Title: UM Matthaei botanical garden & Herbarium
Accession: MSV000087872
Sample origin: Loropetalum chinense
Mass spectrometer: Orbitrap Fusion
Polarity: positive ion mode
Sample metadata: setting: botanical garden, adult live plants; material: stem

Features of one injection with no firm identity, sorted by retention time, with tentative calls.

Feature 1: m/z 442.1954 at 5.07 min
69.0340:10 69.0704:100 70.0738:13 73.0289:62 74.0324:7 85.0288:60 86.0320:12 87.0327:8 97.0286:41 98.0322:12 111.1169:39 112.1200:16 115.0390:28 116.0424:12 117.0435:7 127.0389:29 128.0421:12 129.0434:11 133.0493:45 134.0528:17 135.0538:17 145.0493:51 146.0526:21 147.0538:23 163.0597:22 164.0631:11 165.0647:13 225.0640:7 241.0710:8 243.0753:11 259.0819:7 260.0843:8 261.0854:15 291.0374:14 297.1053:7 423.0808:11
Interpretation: By mass alone: 133.0493 C5H9O4+, 127.0389 C6H7O3+, 115.0390 C5H7O3+, 111.1169 C8H15+, 97.0286 C5H5O2+, 85.0288 C4H5O2+, 73.0289 C3H5O2+, 69.0340 C4H5O+.

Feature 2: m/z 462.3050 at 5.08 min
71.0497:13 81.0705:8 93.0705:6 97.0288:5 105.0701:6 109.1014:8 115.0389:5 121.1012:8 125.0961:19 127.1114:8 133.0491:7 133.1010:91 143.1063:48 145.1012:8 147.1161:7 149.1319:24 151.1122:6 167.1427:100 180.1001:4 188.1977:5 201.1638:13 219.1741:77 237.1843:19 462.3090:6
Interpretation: Ion C23H44NO8+, likely [M+NH4]+ of C23H40O8; structure open. Confidence 0.80.
Peaks: 71.0497 C4H7O+; 81.0705 C6H9+; 93.0705 C7H9+; 97.0288 C5H5O2+; 105.0701 C8H9+; 109.1014 C8H13+; 115.0389 C5H7O3+; 121.1012 C9H13+; 125.0961 C8H13O+; 127.1114 C8H15O+; 133.0491 C5H9O4+; 133.1010 C10H13+; 143.1063 C8H15O2+; 145.1012 C11H13+; 147.1161 C11H15+; 149.1319 C11H17+; 151.1122 C10H15O+; 167.1427 C11H19O+; 201.1638 C15H21+; 219.1741 C15H23O+; 237.1843 C15H25O2+; 462.3090 C23H44NO8+ (precursor)

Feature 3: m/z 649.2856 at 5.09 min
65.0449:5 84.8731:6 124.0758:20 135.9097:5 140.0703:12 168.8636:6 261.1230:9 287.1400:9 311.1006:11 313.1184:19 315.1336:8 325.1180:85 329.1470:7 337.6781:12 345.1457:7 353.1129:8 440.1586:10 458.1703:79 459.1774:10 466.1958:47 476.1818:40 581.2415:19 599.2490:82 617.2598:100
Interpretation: Tentative composition C34H41N4O9+. Confidence 0.51.
Peaks: 124.0758 C7H10NO+; 140.0703 C7H10NO2+; 261.1230 C14H17N2O3+; 287.1400 C16H19N2O3+; 311.1006 C14H17NO7+•; 313.1184 C17H17N2O4+; 315.1336 C17H19N2O4+; 325.1180 C18H17N2O4+; 345.1457 C18H21N2O5+; 353.1129 C19H17N2O5+; 440.1586 C23H24N2O7+•; 458.1703 C26H24N3O5+; 459.1774 C23H27N2O8+; 466.1958 C25H28N3O6+; 476.1818 C26H26N3O6+; 581.2415 C33H33N4O6+; 599.2490 C33H35N4O7+; 617.2598 C33H37N4O8+

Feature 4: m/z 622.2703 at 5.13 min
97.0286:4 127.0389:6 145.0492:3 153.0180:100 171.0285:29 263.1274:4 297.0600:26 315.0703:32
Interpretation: Ion C27H44NO15+, likely [M+NH4]+ of C27H40O15; structure open. This scan alone may not settle the call. Confidence 0.90.
Peaks: 97.0286 C5H5O2+; 127.0389 C6H7O3+; 153.0180 C7H5O4+; 171.0285 C7H7O5+; 263.1274 C15H19O4+; 297.0600 C13H13O8+; 315.0703 C13H15O9+

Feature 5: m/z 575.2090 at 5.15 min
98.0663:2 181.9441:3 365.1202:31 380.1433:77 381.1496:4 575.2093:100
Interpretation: Tentative composition C27H36NaO12+. Confidence 0.69.
Peaks: 365.1202 C16H22NaO8+; 380.1433 C17H25NaO8+•; 575.2093 C27H36NaO12+ (precursor)

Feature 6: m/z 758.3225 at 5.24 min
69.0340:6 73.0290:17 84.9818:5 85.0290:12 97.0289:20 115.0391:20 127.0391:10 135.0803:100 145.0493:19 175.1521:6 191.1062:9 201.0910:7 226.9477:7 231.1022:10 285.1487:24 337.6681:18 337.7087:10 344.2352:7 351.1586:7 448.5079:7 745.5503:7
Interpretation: Tentative composition C35H52NO17+. Confidence 0.80.
Peaks: 69.0340 C4H5O+; 73.0290 C3H5O2+; 85.0290 C4H5O2+; 97.0289 C5H5O2+; 115.0391 C5H7O3+; 127.0391 C6H7O3+; 135.0803 C9H11O+; 145.0493 C6H9O4+; 191.1062 C12H15O2+; 201.0910 C13H13O2+; 231.1022 C14H15O3+; 285.1487 C18H21O3+; 351.1586 C22H23O4+

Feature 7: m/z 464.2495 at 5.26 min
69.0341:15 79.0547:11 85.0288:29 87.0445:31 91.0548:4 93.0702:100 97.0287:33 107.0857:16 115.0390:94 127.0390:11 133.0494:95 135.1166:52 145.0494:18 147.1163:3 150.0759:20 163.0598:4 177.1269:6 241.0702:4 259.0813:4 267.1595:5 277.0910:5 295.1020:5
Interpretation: Tentatively CC1(C)C2C=C(COC3OC(COC4OCC(O)(CO)C4O)C(O)C(O)C3O)CC1C2 or a related isomer (C21H34O10, [M+NH4]+). Class: Prenol lipids. Confidence 0.51.
Peaks: 69.0341 C4H5O+; 79.0547 C6H7+; 85.0288 C4H5O2+; 87.0445 C4H7O2+; 93.0702 C7H9+; 97.0287 C5H5O2+; 107.0857 C8H11+; 115.0390 C5H7O3+; 127.0390 C6H7O3+; 133.0494 C5H9O4+; 135.1166 C10H15+; 145.0494 C6H9O4+; 150.0759 C5H12NO4+; 177.1269 C12H17O+; 259.0813 C11H15O7+; 267.1595 C15H23O4+; 277.0910 C11H17O8+; 295.1020 C11H19O9+
Possible structures for C21H34O10 [M+NH4]+ (probability): 0.07 CC1(C)C2CC=C(COC3OC(COC4OCC(O)(CO)C4O)C(O)C(O)C3O)C1C2; 0.06 CC1(C)C2CC=C(COC3OC(COC4OC(CO)C(O)C4O)C(O)C(O)C3O)C1C2; 0.06 CC1(C)C2C=C(COC3OC(COC4OCC(O)(CO)C4O)C(O)C(O)C3O)CC1C2; 0.05 CC1(C)C2CC=C(COC3OC(COC4OCC(O)C(O)C4O)C(O)C(O)C3O)C1C2; 0.76 not listed

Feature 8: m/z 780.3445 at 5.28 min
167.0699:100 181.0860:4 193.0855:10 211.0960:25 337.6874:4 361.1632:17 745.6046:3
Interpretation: Ion C38H54NO16+, likely [M+NH4]+ of C38H50O16; structure open. Confidence 0.82.
Peaks: 167.0699 C9H11O3+; 193.0855 C11H13O3+; 211.0960 C11H15O4+

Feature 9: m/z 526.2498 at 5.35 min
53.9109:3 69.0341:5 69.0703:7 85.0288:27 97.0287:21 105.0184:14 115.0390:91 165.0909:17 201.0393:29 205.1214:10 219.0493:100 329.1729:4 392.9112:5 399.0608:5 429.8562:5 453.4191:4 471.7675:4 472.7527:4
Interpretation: Ion C22H40NO13+, likely [M+NH4]+ of C22H36O13; structure open. This scan alone may not settle the call. Confidence 0.72.
Peaks: 69.0341 C4H5O+; 69.0703 C5H9+; 85.0288 C4H5O2+; 97.0287 C5H5O2+; 105.0184 C3H5O4+; 115.0390 C5H7O3+; 165.0909 C10H13O2+; 201.0393 C8H9O6+; 205.1214 C13H17O2+; 219.0493 C8H11O7+

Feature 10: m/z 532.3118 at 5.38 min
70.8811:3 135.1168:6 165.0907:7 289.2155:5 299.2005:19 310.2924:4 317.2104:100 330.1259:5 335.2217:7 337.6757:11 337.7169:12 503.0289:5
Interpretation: Composition C26H46NO10+; not identified further. Some main peaks are unassigned, so the spectrum may be mixed.

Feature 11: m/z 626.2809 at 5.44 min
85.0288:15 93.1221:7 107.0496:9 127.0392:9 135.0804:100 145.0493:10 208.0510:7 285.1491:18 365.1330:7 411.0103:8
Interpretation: Tentative composition C30H44NO13+. Confidence 0.51.
Peaks: 85.0288 C4H5O2+; 107.0496 C7H7O+; 127.0392 C6H7O3+; 135.0804 C9H11O+; 145.0493 C6H9O4+; 285.1491 C18H21O3+

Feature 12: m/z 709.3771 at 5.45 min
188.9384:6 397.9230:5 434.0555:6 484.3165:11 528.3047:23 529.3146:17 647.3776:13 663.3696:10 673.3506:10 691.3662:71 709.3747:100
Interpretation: Neutral losses: H2O to 691.3662, C6H12O6 to 529.3146. Candidate ion formulas, none certain: C35H58NaO13+, score 0.64. Top candidate: [M+Na]+ of C35H58O13. Assuming C35H58NaO13+: assigned ions: 691.3662 C35H56NaO12+, 663.3696 C34H56NaO11+, 647.3776 C34H56NaO10+, 529.3146 C29H46NaO7+.

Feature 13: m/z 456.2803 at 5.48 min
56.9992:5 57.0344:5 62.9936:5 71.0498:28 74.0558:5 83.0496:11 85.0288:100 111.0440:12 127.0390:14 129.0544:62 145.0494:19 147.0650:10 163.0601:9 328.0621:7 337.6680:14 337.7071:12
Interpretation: Tentatively CCCCCCCCOC1OC(COC2OC(C)C(O)C(O)C2O)C(O)C(O)C1O or a related isomer (C20H38O10, [M+NH4]+). Confidence 0.50.
Peaks: 57.0344 C3H5O+; 71.0498 C4H7O+; 83.0496 C5H7O+; 85.0288 C4H5O2+; 111.0440 C6H7O2+; 127.0390 C6H7O3+; 129.0544 C6H9O3+; 145.0494 C6H9O4+; 147.0650 C6H11O4+; 163.0601 C6H11O5+
Possible structures for C20H38O10 [M+NH4]+ (probability): 0.16 CCCCCCCCOC1OC(COC2OC(C)C(O)C(O)C2O)C(O)C(O)C1O; 0.05 CCCCCCCCOC1OC(CO)C(O)C(O)C1OC1OC(C)C(O)C(O)C1O; 0.05 CCCCCCCCOC1OC(CO)C(OC2OC(C)C(O)C(O)C2O)C(O)C1O; 0.04 CCCCCCCCOC1OC(CO)C(O)C(OC2OC(C)C(O)C(O)C2O)C1O; 0.70 not listed

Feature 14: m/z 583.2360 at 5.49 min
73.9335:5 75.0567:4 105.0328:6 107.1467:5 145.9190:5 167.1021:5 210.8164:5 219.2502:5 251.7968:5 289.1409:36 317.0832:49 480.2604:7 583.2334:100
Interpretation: Composition C26H40NaO13+; not identified further.

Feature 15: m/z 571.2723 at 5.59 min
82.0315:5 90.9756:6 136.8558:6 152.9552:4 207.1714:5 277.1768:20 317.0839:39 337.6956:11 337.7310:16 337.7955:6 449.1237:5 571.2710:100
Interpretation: Tentative composition C26H44NaO12+. Confidence 0.81.
Peaks: 207.1714 C12H24NaO+; 277.1768 C15H26NaO3+; 317.0839 C11H18NaO9+; 571.2710 C26H44NaO12+ (precursor)
